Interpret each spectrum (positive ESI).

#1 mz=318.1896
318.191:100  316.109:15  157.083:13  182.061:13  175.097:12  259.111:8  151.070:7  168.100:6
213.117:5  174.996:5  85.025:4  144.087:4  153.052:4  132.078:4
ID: Tentative composition C15H28NO6+. A better scan would help confirm this. Retention time: 2.3 min.

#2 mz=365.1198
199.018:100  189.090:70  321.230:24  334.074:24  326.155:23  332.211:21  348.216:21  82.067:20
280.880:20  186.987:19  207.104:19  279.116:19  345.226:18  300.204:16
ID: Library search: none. No confident formula. Mass differences fit CH5N to 334.074, C3H2O3 to 279.116. Retention time: 3.1 min.

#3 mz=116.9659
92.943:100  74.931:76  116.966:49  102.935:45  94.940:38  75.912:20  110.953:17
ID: Reads as inorganic or metal-containing ion. (p = 0.80). Retention time: 6.9 min.

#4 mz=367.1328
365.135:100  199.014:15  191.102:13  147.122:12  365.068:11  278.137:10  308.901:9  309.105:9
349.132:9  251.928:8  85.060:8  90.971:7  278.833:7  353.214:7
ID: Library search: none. No confident formula. Mass differences fit C6H8O6 to 191.102. Small ions: 147.122 C5H15N4O+. Retention time: 3.1 min.

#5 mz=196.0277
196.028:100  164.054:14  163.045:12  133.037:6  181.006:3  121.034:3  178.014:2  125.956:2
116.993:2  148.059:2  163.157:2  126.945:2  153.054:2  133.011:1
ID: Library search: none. Ranked ion formulas (unconfirmed): C5H10NO5S+, score 0.50. If C5H10NO5S+: fragment formulas: 164.054 C5H10NO5+, 148.059 C5H10NO4+, 133.011 C4H5O5+. Retention time: 2.6 min.

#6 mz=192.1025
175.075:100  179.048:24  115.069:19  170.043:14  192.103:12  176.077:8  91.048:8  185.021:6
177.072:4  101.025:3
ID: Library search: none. Ranked ion formulas (unconfirmed): C11H14NO2+, score 0.81. The first would be C11H13NO2 as [M+H]+. Mass differences fit NH3 to 175.075. Retention time: 2.2 min.

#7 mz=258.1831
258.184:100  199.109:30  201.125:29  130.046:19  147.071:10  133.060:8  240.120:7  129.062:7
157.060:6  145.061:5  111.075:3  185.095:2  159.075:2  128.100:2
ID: The ion is C17H24NO+. A better scan would help confirm this. Retention time: 2.5 min.

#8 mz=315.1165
149.057:100(C7H10NaO2+)  150.060:13  236.020:12  194.063:7  241.944:6  148.979:6  287.954:6  201.027:5
309.989:5  145.096:5  215.021:5  256.886:5  270.977:4  226.031:4
ID: Tentative composition C16H20NaO5+. A better scan would help confirm this. (p = 0.62). Retention time: 1.4 min.
Candidates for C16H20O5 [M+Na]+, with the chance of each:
2-[2-(2-prop-2-ynoxyethoxy)ethoxy]ethyl benzoate, C#CCOCCOCCOCCOC(=O)c1ccccc1 (0.21)
none of these (0.79)

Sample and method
Organism: Homo sapiens
Mass spectrometer: maXis
Sample metadata: clinical group: healthy; material: urine
Dataset: DrugMetabolism
MassIVE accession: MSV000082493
